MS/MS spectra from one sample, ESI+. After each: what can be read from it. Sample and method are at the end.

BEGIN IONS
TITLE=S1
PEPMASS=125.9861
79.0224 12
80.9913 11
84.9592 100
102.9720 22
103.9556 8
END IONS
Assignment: Reads as magnesium adduct ion (MgC3H4NOS+). tR 0.9 min.

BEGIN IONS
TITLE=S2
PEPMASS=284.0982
85.1028 10
125.0908 9
149.1338 8
152.0573 100 C7H8N2O2+•
193.0300 11
204.1399 10
233.0715 8
237.1068 12
247.2425 9
284.0942 10
END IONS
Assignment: Likely formula C10H13N5O5 ([M+H]+, ion C10H14N5O5+). This scan alone may not settle the call. tR 0.8 min.
Ranked candidates for C10H13N5O5 [M+H]+: Guanosine, Nc1nc2c(ncn2C2OC(CO)C(O)C2O)c(=O)[nH]1, p=9%; Nc1[nH]c(=O)nc2c1ncn2C1(O)C(O)COC1CO, p=3%; other, p=88%

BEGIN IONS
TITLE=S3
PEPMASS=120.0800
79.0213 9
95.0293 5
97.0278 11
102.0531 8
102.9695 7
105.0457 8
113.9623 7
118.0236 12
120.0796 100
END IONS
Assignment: Composition C8H10N+; not identified further. This scan alone may not settle the call. tR 0.8 min.

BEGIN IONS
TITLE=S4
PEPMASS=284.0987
81.0700 7 C6H9+
151.9930 5
152.0548 100 C4H10NO5+ loss of C6H4N4
169.9127 7
173.1527 9
180.9838 6
213.1764 6
259.9206 12
265.2521 6
275.2593 6
END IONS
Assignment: Likely formula C10H13N5O5 ([M+H]+, ion C10H14N5O5+). tR 0.8 min.
Ranked candidates for C10H13N5O5 [M+H]+: Guanosine, Nc1nc2c(ncn2C2OC(CO)C(O)C2O)c(=O)[nH]1, p=22%; Crotonoside, Nc1nc(O)nc2c1ncn2C1OC(CO)C(O)C1O, p=3%; other, p=75%

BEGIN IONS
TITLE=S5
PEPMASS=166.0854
84.9606 14
120.0806 100 C8H10N+ phenylalanine immonium
121.0849 8
143.9965 6
166.0866 79 C9H12NO2+ (precursor)
END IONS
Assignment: Likely Phenylalanine, NC(Cc1ccccc1)C(=O)O (C9H11NO2, [M+H]+). This scan alone may not settle the call. tR 0.7 min.
Ranked candidates for C9H11NO2 [M+H]+: Phenylalanine, NC(Cc1ccccc1)C(=O)O, p=82%; other, p=18%

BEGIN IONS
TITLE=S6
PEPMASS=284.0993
152.0547 100 C4H10NO5+ loss of C6H4N4
159.1167 9
200.0097 10
207.0981 14
212.9978 8
214.9702 12
219.2128 9
219.9546 10
226.9305 9
241.2105 9
END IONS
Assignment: Likely formula C10H13N5O5 ([M+H]+, ion C10H14N5O5+). This scan alone may not settle the call. tR 0.9 min.
Ranked candidates for C10H13N5O5 [M+H]+: Guanosine, Nc1nc2c(ncn2C2OC(CO)C(O)C2O)c(=O)[nH]1, p=9%; Nc1[nH]c(=O)nc2c1ncn2C1(O)C(O)COC1CO, p=3%; other, p=88%

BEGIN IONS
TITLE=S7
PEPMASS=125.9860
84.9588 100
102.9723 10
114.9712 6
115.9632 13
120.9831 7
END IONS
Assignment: Reads as calcium adduct ion (CaC3H4NO2+). tR 0.6 min.

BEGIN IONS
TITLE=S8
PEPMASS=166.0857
84.9588 14
102.9703 7
120.0798 93 C8H10N+ phenylalanine immonium
121.0877 6
125.9856 13
131.0485 5 C9H7O+ loss of H2O + NH3
143.9931 8
149.0601 6 C9H9O2+ loss of NH3
162.0083 6
166.0857 100 C9H12NO2+ (precursor)
END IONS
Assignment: [M+H]+ of C9H11NO2: Phenylalanine, NC(Cc1ccccc1)C(=O)O. This scan alone may not settle the call. tR 0.7 min.
Ranked candidates for C9H11NO2 [M+H]+: Phenylalanine, NC(Cc1ccccc1)C(=O)O, p=91%; other, p=9%

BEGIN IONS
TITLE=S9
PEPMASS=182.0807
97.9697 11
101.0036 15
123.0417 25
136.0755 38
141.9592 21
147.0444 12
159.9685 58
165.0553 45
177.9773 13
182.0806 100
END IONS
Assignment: Composition C9H12NO3+; not identified further. tR 0.6 min.

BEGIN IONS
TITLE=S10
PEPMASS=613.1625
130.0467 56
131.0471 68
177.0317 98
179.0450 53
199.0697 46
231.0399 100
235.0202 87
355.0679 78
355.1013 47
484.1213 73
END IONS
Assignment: Losses from the precursor: C5H7NO3 to 484.1213. Formula: undetermined. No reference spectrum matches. tR 0.6 min.

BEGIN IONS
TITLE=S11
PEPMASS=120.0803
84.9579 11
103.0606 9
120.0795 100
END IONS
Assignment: Composition C8H10N+; not identified further. May be an in-source fragment. tR 0.8 min.

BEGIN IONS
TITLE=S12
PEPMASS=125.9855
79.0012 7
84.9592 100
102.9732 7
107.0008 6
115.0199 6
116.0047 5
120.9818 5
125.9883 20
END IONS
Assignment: Reads as calcium adduct ion (CaC3H4NO2+). tR 0.8 min.

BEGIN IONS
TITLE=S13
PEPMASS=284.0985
135.0287 7 C4H7O5+ loss of C6H7N5
152.0557 100 C5H6N5O+ loss of C5H8O4
153.0137 9
153.0406 9 C5H5N4O2+ loss of C5H9NO3
153.0593 13
179.0083 7
243.0145 7
257.9698 8
259.9027 8
274.8824 6
END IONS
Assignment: Likely formula C10H13N5O5 ([M+H]+, ion C10H14N5O5+). This scan alone may not settle the call. tR 0.9 min.
Ranked candidates for C10H13N5O5 [M+H]+: Guanosine, Nc1nc2c(ncn2C2OC(CO)C(O)C2O)c(=O)[nH]1, p=9%; Nc1[nH]c(=O)nc2c1ncn2C1(O)C(O)COC1CO, p=3%; other, p=88%

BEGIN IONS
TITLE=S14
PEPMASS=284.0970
94.0746 10
121.1038 10
127.9817 9
152.0583 100 C7H8N2O2+•
155.1127 10
171.1376 11
178.0309 9
179.0126 9
260.8466 10
268.1856 10
END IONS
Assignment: Likely formula C10H13N5O5 ([M+H]+, ion C10H14N5O5+). This scan alone may not settle the call. tR 0.8 min.
Ranked candidates for C10H13N5O5 [M+H]+: Guanosine, Nc1nc2c(ncn2C2OC(CO)C(O)C2O)c(=O)[nH]1, p=12%; OCC1OC(n2cnc3c(NO)ncnc32)C(O)C1O, p=3%; other, p=85%

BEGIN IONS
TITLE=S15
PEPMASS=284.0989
96.0818 8
99.0714 10
135.1273 13
143.9902 13
152.0564 100 C5H6N5O+ loss of C5H8O4
153.0579 10
154.0545 10
154.9389 10
259.0086 8
267.2457 11
END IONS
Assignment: Likely formula C10H13N5O5 ([M+H]+, ion C10H14N5O5+). tR 0.8 min.
Ranked candidates for C10H13N5O5 [M+H]+: Guanosine, Nc1nc2c(ncn2C2OC(CO)C(O)C2O)c(=O)[nH]1, p=19%; OCC1OC(n2cnc3c(NO)ncnc32)C(O)C1O, p=5%; other, p=76%

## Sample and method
Organism or sample type: Mus musculus
Mass spectrometer: maXis
Study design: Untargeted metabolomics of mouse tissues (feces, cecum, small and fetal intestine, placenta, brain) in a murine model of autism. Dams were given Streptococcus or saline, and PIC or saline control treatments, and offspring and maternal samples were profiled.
Title: CalTech murine model autism study
Repository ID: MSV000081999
